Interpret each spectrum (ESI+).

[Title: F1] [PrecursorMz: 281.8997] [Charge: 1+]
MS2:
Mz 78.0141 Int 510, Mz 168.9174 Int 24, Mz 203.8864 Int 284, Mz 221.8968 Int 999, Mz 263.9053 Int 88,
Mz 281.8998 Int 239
Reads as inorganic or metal-containing ion. Estimated probability 0.80. Retention time: 1.9 min.

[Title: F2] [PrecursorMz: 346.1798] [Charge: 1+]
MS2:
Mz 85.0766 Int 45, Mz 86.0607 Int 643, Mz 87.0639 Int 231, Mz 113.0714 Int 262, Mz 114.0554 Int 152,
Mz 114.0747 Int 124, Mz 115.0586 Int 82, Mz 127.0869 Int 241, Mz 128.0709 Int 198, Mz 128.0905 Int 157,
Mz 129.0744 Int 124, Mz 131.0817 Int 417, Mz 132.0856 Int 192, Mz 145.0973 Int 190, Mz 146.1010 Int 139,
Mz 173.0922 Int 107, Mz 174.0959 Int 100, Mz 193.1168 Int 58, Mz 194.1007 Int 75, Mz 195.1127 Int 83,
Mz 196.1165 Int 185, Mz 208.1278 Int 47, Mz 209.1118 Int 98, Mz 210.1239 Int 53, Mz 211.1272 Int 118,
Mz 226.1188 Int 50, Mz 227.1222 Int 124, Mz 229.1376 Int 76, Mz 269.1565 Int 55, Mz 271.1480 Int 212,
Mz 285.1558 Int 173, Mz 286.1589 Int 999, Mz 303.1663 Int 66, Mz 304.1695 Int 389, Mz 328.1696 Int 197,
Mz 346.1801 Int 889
Best ion formula, uncertain: C14H25N4O6+. The selected precursor is its M+1 isotope peak. Retention time: 2.9 min.

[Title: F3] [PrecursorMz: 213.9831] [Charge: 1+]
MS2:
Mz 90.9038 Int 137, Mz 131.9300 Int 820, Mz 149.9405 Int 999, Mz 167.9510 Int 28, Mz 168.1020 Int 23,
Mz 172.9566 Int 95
Reads as inorganic or metal-containing ion. Estimated probability 0.80. Retention time: 5.5 min.

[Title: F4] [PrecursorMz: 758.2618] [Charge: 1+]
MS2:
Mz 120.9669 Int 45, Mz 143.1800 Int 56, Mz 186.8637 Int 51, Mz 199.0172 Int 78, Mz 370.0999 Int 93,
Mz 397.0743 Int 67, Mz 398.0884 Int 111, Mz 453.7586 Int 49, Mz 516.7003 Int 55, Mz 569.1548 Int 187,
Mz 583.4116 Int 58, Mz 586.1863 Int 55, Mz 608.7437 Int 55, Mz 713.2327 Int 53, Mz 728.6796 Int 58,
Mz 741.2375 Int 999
Mass differences fit NH3 to 741.2375. Small ions: 143.1800 C10H23+. No confident formula. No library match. Retention time: 4.2 min.

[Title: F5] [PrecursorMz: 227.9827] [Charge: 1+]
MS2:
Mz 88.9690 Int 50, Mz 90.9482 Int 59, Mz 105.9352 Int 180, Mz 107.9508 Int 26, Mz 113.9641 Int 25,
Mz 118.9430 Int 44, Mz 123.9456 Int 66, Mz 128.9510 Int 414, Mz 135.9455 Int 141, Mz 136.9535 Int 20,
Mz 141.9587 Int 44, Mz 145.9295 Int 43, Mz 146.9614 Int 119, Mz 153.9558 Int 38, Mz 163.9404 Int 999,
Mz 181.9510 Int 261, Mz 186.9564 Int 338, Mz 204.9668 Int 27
Reads as inorganic or metal-containing ion. Estimated probability 0.80. Retention time: 3.1 min.

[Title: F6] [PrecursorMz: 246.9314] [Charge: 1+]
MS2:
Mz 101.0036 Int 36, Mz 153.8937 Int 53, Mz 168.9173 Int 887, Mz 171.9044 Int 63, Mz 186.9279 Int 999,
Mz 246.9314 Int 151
Reads as inorganic or metal-containing ion. Estimated probability 0.80. Retention time: 1.3 min.

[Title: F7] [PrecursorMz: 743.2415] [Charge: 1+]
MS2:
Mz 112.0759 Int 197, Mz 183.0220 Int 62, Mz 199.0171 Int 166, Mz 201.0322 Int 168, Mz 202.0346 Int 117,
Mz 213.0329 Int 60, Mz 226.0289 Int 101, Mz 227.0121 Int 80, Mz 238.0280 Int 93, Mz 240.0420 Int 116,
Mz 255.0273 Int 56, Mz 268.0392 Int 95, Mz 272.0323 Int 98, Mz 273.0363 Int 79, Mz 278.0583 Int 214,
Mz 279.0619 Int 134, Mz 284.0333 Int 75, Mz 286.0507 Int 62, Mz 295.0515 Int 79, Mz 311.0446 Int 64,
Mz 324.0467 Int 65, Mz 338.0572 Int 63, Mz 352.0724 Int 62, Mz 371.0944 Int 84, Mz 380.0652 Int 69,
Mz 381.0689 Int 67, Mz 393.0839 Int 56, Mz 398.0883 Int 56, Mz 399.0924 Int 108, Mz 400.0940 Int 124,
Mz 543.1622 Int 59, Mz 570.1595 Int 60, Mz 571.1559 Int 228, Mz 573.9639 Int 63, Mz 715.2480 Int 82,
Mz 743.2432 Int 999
Mass differences fit CO to 715.2480. Small ions: 112.0759 C6H10NO+. No confident formula. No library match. Retention time: 4.1 min.

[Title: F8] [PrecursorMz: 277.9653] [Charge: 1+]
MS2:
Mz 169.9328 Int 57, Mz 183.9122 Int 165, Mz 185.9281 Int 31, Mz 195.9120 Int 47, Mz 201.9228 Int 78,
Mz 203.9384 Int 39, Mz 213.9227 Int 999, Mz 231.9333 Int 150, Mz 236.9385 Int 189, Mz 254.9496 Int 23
Reads as inorganic or metal-containing ion. Estimated probability 0.80. Retention time: 5.3 min.

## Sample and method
MS platform: Q Exactive
Dose: 100 uM iron
Run type: standard
Material: siderophore standard mixture
Project: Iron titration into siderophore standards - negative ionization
